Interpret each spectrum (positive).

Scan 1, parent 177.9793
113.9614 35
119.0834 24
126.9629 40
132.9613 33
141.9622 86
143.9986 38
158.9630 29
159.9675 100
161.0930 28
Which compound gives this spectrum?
Ion formula probably C4H4NO5S+. Another ion of the same compound would help confirm this. Much of the strong signal is not assigned to this ion. Observed at 94 s.

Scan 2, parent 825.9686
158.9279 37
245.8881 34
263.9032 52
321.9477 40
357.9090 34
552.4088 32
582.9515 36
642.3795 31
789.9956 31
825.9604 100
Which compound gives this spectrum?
Losses from the precursor: HCl to 789.9956. No confident formula. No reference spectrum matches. Observed at 151 s.

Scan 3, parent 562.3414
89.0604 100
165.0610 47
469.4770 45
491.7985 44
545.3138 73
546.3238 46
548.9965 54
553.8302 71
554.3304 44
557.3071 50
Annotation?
Losses from the precursor: NH3 to 545.3138. By mass alone: 89.0604 C4H9O2+. Possible markers: 89.0604 (polyethylene glycol unit). No confident formula. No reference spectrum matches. Observed at 197 s.

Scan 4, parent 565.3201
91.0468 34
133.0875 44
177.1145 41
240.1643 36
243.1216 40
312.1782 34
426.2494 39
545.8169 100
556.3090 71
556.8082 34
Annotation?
No confident formula. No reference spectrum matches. Observed at 200 s.

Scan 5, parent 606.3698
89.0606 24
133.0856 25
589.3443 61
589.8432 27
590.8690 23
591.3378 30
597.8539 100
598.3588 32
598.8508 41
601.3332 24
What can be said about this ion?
Losses from the precursor: NH3 to 589.3443. By mass alone: 89.0606 C4H9O2+. Possible markers: 89.0606 (polyethylene glycol unit). No confident formula. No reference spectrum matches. Observed at 204 s.

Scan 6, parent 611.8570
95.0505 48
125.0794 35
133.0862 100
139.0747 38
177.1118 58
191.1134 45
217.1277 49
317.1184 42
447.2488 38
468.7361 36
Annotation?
By mass alone: 95.0505 C6H7O+. No confident formula. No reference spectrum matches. Observed at 207 s.

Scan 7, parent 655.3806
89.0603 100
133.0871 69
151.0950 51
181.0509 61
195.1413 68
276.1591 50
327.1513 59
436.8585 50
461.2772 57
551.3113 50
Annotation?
By mass alone: 89.0603 C4H9O2+. Possible markers: 89.0603 (polyethylene glycol unit). No confident formula. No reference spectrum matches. Observed at 212 s.

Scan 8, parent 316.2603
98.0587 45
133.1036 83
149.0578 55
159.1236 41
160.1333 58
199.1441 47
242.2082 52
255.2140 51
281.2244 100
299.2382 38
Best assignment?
Losses from the precursor: H2O + NH3 to 281.2244. No confident formula. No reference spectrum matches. Observed at 282 s.

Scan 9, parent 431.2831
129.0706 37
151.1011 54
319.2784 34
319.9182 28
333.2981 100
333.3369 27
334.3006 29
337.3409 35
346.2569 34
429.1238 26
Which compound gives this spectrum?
By mass alone: 129.0706 C10H9+. No confident formula. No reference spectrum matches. Observed at 376 s.

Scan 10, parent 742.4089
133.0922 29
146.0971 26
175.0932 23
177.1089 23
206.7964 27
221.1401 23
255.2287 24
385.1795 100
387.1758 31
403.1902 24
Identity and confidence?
By mass alone: 146.0971 C10H12N+. No confident formula. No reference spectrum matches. Observed at 402 s.

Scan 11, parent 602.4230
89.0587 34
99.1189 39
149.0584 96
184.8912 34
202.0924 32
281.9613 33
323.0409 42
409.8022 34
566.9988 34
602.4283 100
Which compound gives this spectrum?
By mass alone: 89.0587 C4H9O2+. Possible markers: 89.0587 (polyethylene glycol unit). No confident formula. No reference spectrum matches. Observed at 471 s.

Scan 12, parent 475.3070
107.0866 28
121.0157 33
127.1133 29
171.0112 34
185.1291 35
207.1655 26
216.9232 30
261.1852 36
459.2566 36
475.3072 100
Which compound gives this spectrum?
Ion formula probably C26H44NaO6+. Another ion of the same compound would help confirm this. Much of the strong signal is not assigned to this ion. Observed at 482 s.

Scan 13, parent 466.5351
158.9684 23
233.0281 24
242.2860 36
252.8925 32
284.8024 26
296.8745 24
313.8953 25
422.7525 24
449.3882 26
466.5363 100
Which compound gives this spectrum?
Ion formula probably C32H68N+. Much of the strong signal is not assigned to this ion. Observed at 577 s.

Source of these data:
Organism: Homo sapiens
Mass spectrometer: maXis
Run details: time: week 0.5; treatment: personal products before study; clinical group: healthy; material: skin swab, Armpit; method: C18 positive ESI, maXis Q-TOF
Dataset: BP-Microbiome Skin samples 12 volunteers
